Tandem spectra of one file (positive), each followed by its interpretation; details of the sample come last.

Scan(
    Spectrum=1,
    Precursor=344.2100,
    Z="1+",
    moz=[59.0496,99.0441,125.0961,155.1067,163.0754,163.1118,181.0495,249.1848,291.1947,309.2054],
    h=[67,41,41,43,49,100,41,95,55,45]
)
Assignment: Ranked ion formulas (unconfirmed): C16H31N3O3P+ 0.10. By mass alone: 163.1118 C11H15O+, 125.0961 C8H13O+, 99.0441 C5H7O2+, 59.0496 C3H7O+. tR 2.9 min.

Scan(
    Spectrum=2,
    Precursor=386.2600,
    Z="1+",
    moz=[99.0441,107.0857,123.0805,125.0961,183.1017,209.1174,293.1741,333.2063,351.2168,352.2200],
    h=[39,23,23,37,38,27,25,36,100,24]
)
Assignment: By mass alone: 125.0961 C8H13O+, 123.0805 C8H11O+, 107.0857 C8H11+, 99.0441 C5H7O2+. tR 2.9 min.

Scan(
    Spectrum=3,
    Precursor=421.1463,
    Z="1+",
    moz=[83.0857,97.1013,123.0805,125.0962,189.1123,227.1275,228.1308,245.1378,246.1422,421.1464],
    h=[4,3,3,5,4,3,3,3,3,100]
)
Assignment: Likely formula C19H26O9 ([M+Na]+, ion C19H26NaO9+). Another ion of the same compound would help confirm this. (p = 0.73). tR 2.9 min.
Peaks:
  421.1464 precursor
  245.1378 C12H21O5+
  227.1275 C12H19O4+
  189.1123 C9H17O4+
  125.0962 C8H13O+
  123.0805 C8H11O+
  97.1013 C7H13+
  83.0857 C6H11+

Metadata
Organism or sample type: Homo sapiens
Acquired on: Q Exactive
This injection: extract: ethanol-water (9:1); method: C18 reverse phase, positive ESI, Q Exactive; time: day 1; material: arm skin swab
